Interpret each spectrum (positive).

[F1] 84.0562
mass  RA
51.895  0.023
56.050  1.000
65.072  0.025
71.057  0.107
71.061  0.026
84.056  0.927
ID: Best ion formula, uncertain: C3H6N3+. A better scan would help confirm this. RT = 4.0 min

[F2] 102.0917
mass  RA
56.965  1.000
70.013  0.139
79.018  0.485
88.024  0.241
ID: Best ion formula, uncertain: C5H12NO+. This ion alone may not settle the call. Some main peaks are unassigned, so the spectrum may be mixed. RT = 4.1 min

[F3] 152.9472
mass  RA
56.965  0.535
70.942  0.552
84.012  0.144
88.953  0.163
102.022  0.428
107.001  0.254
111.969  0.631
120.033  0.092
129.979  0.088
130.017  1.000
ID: No formula scored well. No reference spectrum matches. RT = 3.9 min

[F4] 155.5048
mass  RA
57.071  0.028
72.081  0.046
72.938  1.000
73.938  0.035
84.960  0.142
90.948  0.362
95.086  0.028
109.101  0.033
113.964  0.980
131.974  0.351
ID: Likely inorganic or metal-containing ion. RT = 4.1 min

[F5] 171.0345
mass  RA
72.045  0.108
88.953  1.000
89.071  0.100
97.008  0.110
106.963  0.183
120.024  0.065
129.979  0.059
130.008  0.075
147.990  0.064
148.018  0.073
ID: No formula scored well. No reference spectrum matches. RT = 4.1 min

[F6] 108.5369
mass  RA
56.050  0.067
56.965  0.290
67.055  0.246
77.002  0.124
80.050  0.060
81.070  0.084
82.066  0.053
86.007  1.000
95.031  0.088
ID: No formula scored well. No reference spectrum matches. RT = 4.1 min

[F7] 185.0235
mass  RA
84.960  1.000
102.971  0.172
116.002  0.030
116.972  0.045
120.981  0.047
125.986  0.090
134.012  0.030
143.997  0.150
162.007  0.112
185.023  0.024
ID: Reads as calcium adduct ion (CaC5H9N2O3+). RT = 3.9 min

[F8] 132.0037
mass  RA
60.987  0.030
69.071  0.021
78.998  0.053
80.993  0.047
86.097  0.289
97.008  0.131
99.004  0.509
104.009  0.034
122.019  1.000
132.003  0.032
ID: Reads as magnesium adduct ion (MgC4H5O2Na+). RT = 4.1 min

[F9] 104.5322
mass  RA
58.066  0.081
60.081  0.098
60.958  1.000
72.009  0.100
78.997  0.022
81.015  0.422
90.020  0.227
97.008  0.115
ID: No formula scored well. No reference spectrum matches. RT = 4.0 min

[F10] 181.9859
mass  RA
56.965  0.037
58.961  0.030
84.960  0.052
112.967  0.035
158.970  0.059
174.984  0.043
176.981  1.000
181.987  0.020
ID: Likely inorganic or metal-containing ion. RT = 4.1 min

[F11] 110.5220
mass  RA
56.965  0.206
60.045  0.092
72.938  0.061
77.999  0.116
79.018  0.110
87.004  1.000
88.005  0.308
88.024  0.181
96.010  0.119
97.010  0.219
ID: No formula scored well. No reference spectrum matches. RT = 4.0 min

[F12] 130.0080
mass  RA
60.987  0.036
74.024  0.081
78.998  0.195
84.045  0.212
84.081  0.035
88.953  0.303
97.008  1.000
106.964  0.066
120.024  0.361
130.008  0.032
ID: No formula scored well. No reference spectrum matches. RT = 3.9 min

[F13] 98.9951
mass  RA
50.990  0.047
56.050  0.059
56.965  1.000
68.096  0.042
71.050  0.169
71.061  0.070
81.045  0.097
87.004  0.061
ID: Likely inorganic or metal-containing ion. A better scan would help confirm this. RT = 4.0 min

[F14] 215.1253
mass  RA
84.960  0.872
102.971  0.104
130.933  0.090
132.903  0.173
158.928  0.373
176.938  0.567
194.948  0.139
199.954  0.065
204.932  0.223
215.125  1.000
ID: Likely inorganic or metal-containing ion. RT = 3.8 min

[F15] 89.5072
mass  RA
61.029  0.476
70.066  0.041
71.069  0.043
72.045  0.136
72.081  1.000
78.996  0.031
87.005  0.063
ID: No formula scored well. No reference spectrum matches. RT = 3.9 min

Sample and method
Mass spectrometer: Q Exactive Plus
State: OK
Setting: city
Method: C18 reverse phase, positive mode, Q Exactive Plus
Material: backyard soil
Extract: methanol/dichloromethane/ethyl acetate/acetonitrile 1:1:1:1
Data set: Universtiy of Oklahoma USA soils 2019
